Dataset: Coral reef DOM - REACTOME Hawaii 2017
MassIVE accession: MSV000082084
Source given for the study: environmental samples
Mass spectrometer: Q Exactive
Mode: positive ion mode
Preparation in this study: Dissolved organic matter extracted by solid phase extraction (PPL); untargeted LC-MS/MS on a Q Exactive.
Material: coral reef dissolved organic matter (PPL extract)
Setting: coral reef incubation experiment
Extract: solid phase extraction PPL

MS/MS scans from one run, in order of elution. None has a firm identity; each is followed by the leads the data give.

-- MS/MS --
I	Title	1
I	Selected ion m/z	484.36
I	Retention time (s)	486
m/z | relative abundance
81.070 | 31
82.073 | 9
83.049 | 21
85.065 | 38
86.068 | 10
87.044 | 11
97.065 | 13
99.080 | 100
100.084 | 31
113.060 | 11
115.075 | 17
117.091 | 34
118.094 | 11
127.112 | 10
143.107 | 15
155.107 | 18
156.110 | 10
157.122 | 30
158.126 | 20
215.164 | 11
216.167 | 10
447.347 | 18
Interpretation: Fragments with one fitting formula: 157.122 C9H17O2+, 155.107 C9H15O2+, 143.107 C8H15O2+, 127.112 C8H15O+, 117.091 C6H13O2+, 115.075 C6H11O2+, 113.060 C6H9O2+, 99.080 C6H11O+, 97.065 C6H9O+, 87.044 C4H7O2+, 85.065 C5H9O+, 83.049 C5H7O+, 81.070 C6H9+.

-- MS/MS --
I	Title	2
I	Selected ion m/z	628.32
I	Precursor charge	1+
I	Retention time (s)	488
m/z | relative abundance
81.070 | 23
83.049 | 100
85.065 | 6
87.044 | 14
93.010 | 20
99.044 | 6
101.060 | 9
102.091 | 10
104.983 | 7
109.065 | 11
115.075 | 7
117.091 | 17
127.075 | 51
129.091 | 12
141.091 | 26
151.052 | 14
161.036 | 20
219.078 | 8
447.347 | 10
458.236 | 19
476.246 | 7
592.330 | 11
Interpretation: Fragments with one fitting formula: 141.091 C8H13O2+, 129.091 C7H13O2+, 127.075 C7H11O2+, 117.091 C6H13O2+, 115.075 C6H11O2+, 109.065 C7H9O+, 102.091 C5H12NO+, 101.060 C5H9O2+, 99.044 C5H7O2+, 87.044 C4H7O2+, 85.065 C5H9O+, 83.049 C5H7O+, 81.070 C6H9+.

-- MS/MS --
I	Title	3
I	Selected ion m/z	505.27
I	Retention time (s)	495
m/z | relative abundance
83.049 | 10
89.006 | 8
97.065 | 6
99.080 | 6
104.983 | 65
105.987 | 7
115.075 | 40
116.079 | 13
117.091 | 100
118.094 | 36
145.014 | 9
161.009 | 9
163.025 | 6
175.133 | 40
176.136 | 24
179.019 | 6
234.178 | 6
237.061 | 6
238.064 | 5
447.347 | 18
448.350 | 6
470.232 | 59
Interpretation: Fragments with one fitting formula: 117.091 C6H13O2+, 115.075 C6H11O2+, 99.080 C6H11O+, 97.065 C6H9O+, 83.049 C5H7O+.

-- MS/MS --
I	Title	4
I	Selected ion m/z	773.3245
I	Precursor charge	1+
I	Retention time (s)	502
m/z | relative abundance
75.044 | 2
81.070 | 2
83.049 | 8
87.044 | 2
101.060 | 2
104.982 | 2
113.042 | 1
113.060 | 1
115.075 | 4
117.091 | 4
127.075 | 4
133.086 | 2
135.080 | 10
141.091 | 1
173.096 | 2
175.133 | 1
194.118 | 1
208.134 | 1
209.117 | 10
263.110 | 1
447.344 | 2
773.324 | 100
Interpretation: Fragments with one fitting formula: 141.091 C8H13O2+, 135.080 C9H11O+, 133.086 C6H13O3+, 127.075 C7H11O2+, 117.091 C6H13O2+, 115.075 C6H11O2+, 113.060 C6H9O2+, 101.060 C5H9O2+, 87.044 C4H7O2+, 83.049 C5H7O+, 81.070 C6H9+, 75.044 C3H7O2+. Often a marker: 133.086 (polyethylene glycol unit); isomers are possible.

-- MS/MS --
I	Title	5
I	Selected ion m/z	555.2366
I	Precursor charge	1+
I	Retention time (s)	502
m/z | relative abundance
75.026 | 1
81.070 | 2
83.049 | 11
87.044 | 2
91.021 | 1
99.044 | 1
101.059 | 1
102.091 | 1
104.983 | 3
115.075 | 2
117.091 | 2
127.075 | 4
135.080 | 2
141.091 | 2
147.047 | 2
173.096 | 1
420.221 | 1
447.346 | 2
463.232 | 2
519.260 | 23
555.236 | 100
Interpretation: Fragments with one fitting formula: 135.080 C9H11O+, 127.075 C7H11O2+, 117.091 C6H13O2+, 115.075 C6H11O2+, 102.091 C5H12NO+, 87.044 C4H7O2+, 83.049 C5H7O+, 81.070 C6H9+.

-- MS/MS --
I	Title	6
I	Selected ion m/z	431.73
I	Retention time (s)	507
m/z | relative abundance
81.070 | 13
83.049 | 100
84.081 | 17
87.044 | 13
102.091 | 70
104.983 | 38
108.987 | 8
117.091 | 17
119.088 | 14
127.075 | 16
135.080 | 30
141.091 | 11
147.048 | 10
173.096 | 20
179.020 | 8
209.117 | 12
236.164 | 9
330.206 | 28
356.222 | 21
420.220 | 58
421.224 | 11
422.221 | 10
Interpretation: Fragments with one fitting formula: 141.091 C8H13O2+, 135.080 C9H11O+, 127.075 C7H11O2+, 117.091 C6H13O2+, 102.091 C5H12NO+, 87.044 C4H7O2+, 84.081 C5H10N+, 83.049 C5H7O+, 81.070 C6H9+. Often a marker: 84.081 (lysine or pipecolate immonium); isomers are possible.

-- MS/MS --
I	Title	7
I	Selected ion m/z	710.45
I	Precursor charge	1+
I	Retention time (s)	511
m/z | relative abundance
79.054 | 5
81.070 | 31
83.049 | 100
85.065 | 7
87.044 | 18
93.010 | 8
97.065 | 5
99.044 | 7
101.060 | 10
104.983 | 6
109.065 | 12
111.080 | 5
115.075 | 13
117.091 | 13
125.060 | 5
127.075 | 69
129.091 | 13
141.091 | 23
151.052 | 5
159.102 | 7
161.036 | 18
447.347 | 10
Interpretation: Fragments with one fitting formula: 159.102 C8H15O3+, 141.091 C8H13O2+, 129.091 C7H13O2+, 127.075 C7H11O2+, 125.060 C7H9O2+, 117.091 C6H13O2+, 115.075 C6H11O2+, 111.080 C7H11O+, 109.065 C7H9O+, 101.060 C5H9O2+, 99.044 C5H7O2+, 87.044 C4H7O2+, 85.065 C5H9O+, 83.049 C5H7O+, 81.070 C6H9+, 79.054 C6H7+.

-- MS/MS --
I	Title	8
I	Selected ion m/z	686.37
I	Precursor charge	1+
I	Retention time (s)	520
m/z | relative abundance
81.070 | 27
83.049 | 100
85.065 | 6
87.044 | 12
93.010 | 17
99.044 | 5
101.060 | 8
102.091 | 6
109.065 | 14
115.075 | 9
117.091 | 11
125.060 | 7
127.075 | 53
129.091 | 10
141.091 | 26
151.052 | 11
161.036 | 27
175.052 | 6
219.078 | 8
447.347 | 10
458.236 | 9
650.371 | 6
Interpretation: Fragments with one fitting formula: 141.091 C8H13O2+, 129.091 C7H13O2+, 127.075 C7H11O2+, 125.060 C7H9O2+, 117.091 C6H13O2+, 115.075 C6H11O2+, 109.065 C7H9O+, 102.091 C5H12NO+, 101.060 C5H9O2+, 99.044 C5H7O2+, 87.044 C4H7O2+, 85.065 C5H9O+, 83.049 C5H7O+, 81.070 C6H9+.

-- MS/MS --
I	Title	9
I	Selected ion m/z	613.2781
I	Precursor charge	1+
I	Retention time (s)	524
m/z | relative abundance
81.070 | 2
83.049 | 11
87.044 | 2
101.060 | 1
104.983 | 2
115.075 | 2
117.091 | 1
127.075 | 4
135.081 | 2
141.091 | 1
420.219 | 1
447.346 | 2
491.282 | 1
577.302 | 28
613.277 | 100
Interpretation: Fragments with one fitting formula: 141.091 C8H13O2+, 135.081 C9H11O+, 127.075 C7H11O2+, 117.091 C6H13O2+, 115.075 C6H11O2+, 101.060 C5H9O2+, 87.044 C4H7O2+, 83.049 C5H7O+, 81.070 C6H9+.

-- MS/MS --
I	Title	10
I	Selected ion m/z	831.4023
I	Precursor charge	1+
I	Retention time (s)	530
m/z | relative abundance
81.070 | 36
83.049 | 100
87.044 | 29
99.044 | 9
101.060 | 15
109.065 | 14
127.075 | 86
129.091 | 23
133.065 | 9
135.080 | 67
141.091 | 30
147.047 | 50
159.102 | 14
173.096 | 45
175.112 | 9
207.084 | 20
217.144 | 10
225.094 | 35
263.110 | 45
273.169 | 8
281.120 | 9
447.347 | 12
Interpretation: Fragments with one fitting formula: 159.102 C8H15O3+, 141.091 C8H13O2+, 135.080 C9H11O+, 129.091 C7H13O2+, 127.075 C7H11O2+, 109.065 C7H9O+, 101.060 C5H9O2+, 99.044 C5H7O2+, 87.044 C4H7O2+, 83.049 C5H7O+, 81.070 C6H9+.

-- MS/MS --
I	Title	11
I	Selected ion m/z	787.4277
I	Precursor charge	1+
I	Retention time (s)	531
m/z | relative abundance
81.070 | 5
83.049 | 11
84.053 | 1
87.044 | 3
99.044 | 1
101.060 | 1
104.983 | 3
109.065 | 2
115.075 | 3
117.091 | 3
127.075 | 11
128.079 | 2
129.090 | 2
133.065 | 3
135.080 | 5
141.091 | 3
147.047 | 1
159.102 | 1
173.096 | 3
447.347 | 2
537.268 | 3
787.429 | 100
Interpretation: Fragments with one fitting formula: 159.102 C8H15O3+, 135.080 C9H11O+, 127.075 C7H11O2+, 117.091 C6H13O2+, 115.075 C6H11O2+, 109.065 C7H9O+, 101.060 C5H9O2+, 99.044 C5H7O2+, 87.044 C4H7O2+, 83.049 C5H7O+, 81.070 C6H9+.

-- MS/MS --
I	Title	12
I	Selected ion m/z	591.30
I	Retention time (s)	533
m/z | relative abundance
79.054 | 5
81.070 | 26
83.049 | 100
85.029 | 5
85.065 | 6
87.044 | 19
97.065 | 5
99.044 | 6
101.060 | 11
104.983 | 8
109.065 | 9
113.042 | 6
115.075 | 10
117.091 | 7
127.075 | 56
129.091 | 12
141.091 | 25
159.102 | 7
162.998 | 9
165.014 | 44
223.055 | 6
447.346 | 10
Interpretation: Fragments with one fitting formula: 159.102 C8H15O3+, 141.091 C8H13O2+, 129.091 C7H13O2+, 127.075 C7H11O2+, 117.091 C6H13O2+, 115.075 C6H11O2+, 109.065 C7H9O+, 101.060 C5H9O2+, 99.044 C5H7O2+, 97.065 C6H9O+, 87.044 C4H7O2+, 85.065 C5H9O+, 83.049 C5H7O+, 81.070 C6H9+, 79.054 C6H7+.

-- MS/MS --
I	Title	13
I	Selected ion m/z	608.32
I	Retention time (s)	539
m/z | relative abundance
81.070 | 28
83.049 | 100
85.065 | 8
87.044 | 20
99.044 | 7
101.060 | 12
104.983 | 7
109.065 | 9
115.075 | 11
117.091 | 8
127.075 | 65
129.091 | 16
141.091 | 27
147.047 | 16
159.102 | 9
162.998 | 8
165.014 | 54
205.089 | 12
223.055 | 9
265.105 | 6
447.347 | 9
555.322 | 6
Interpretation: Fragments with one fitting formula: 159.102 C8H15O3+, 141.091 C8H13O2+, 129.091 C7H13O2+, 127.075 C7H11O2+, 117.091 C6H13O2+, 115.075 C6H11O2+, 109.065 C7H9O+, 101.060 C5H9O2+, 99.044 C5H7O2+, 87.044 C4H7O2+, 85.065 C5H9O+, 83.049 C5H7O+, 81.070 C6H9+.

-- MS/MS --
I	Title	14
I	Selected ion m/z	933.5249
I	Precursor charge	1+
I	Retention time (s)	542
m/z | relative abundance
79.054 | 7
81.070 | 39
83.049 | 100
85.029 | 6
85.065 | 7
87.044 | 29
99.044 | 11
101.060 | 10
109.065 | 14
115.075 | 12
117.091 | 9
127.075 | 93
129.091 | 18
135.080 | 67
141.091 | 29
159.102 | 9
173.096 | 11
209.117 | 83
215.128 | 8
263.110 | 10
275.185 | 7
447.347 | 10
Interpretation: Fragments with one fitting formula: 159.102 C8H15O3+, 141.091 C8H13O2+, 135.080 C9H11O+, 129.091 C7H13O2+, 127.075 C7H11O2+, 117.091 C6H13O2+, 115.075 C6H11O2+, 109.065 C7H9O+, 101.060 C5H9O2+, 99.044 C5H7O2+, 87.044 C4H7O2+, 85.065 C5H9O+, 85.029 C4H5O2+, 83.049 C5H7O+, 81.070 C6H9+, 79.054 C6H7+.

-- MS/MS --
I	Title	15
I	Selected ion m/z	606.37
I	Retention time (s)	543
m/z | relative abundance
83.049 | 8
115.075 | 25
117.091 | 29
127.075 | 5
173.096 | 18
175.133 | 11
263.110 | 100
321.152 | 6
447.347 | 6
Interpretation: Fragments with one fitting formula: 117.091 C6H13O2+, 115.075 C6H11O2+, 83.049 C5H7O+.

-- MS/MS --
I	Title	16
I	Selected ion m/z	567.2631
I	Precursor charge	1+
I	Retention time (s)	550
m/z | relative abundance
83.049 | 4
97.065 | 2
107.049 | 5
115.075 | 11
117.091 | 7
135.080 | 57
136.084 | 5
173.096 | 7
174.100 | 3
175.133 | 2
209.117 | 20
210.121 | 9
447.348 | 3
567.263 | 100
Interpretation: Fragments with one fitting formula: 135.080 C9H11O+, 117.091 C6H13O2+, 115.075 C6H11O2+, 107.049 C7H7O+, 83.049 C5H7O+.

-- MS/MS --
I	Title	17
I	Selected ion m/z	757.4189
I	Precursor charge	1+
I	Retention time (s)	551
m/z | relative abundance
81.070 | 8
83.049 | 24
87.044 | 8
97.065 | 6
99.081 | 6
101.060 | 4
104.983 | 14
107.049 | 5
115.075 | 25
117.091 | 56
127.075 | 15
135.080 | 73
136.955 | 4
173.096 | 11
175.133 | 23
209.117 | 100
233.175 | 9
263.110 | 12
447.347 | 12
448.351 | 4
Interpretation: Fragments with one fitting formula: 135.080 C9H11O+, 127.075 C7H11O2+, 117.091 C6H13O2+, 115.075 C6H11O2+, 99.081 C6H11O+, 97.065 C6H9O+, 87.044 C4H7O2+, 83.049 C5H7O+, 81.070 C6H9+.

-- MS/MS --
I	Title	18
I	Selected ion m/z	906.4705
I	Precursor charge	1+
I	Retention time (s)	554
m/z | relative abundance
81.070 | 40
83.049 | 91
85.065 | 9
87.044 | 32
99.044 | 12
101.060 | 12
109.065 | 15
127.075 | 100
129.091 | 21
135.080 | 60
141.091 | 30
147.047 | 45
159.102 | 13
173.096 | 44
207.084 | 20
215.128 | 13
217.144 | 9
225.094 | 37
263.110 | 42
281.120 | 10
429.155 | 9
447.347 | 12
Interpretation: Fragments with one fitting formula: 159.102 C8H15O3+, 141.091 C8H13O2+, 135.080 C9H11O+, 129.091 C7H13O2+, 127.075 C7H11O2+, 109.065 C7H9O+, 101.060 C5H9O2+, 99.044 C5H7O2+, 87.044 C4H7O2+, 85.065 C5H9O+, 83.049 C5H7O+, 81.070 C6H9+.

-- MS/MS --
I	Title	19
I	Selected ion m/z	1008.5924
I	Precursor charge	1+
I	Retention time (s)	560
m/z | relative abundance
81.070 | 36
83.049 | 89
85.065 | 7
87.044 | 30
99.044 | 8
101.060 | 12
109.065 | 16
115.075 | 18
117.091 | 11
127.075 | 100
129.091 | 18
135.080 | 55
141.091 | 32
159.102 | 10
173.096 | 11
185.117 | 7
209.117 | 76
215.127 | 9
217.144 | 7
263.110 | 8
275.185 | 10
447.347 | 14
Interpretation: Fragments with one fitting formula: 159.102 C8H15O3+, 141.091 C8H13O2+, 135.080 C9H11O+, 129.091 C7H13O2+, 127.075 C7H11O2+, 117.091 C6H13O2+, 115.075 C6H11O2+, 109.065 C7H9O+, 101.060 C5H9O2+, 99.044 C5H7O2+, 87.044 C4H7O2+, 85.065 C5H9O+, 83.049 C5H7O+, 81.070 C6H9+.

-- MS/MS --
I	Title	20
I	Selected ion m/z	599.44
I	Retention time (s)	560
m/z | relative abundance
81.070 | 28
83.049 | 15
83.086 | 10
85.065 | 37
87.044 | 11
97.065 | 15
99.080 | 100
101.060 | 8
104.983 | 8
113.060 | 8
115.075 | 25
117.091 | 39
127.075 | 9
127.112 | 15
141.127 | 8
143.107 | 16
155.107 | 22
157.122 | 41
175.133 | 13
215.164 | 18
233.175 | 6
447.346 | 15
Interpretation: Fragments with one fitting formula: 157.122 C9H17O2+, 155.107 C9H15O2+, 143.107 C8H15O2+, 141.127 C9H17O+, 127.112 C8H15O+, 127.075 C7H11O2+, 117.091 C6H13O2+, 115.075 C6H11O2+, 113.060 C6H9O2+, 101.060 C5H9O2+, 99.080 C6H11O+, 97.065 C6H9O+, 87.044 C4H7O2+, 85.065 C5H9O+, 83.086 C6H11+, 83.049 C5H7O+, 81.070 C6H9+.

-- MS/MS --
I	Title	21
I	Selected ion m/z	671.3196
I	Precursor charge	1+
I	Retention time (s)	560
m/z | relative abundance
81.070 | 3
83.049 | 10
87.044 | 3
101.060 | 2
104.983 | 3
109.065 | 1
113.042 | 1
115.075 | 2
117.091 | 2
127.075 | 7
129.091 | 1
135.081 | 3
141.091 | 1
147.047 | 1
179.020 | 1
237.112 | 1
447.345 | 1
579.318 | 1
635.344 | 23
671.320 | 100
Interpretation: Fragments with one fitting formula: 141.091 C8H13O2+, 135.081 C9H11O+, 127.075 C7H11O2+, 117.091 C6H13O2+, 115.075 C6H11O2+, 109.065 C7H9O+, 101.060 C5H9O2+, 87.044 C4H7O2+, 83.049 C5H7O+, 81.070 C6H9+.

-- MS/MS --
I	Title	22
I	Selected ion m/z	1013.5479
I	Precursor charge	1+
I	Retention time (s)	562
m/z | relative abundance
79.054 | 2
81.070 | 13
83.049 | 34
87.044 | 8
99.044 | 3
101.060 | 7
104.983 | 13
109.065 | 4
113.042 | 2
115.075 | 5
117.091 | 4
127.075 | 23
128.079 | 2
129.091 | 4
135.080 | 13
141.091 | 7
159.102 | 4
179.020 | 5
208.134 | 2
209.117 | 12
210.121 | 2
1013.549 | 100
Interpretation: Fragments with one fitting formula: 159.102 C8H15O3+, 141.091 C8H13O2+, 129.091 C7H13O2+, 127.075 C7H11O2+, 117.091 C6H13O2+, 115.075 C6H11O2+, 109.065 C7H9O+, 101.060 C5H9O2+, 99.044 C5H7O2+, 87.044 C4H7O2+, 83.049 C5H7O+, 81.070 C6H9+, 79.054 C6H7+.
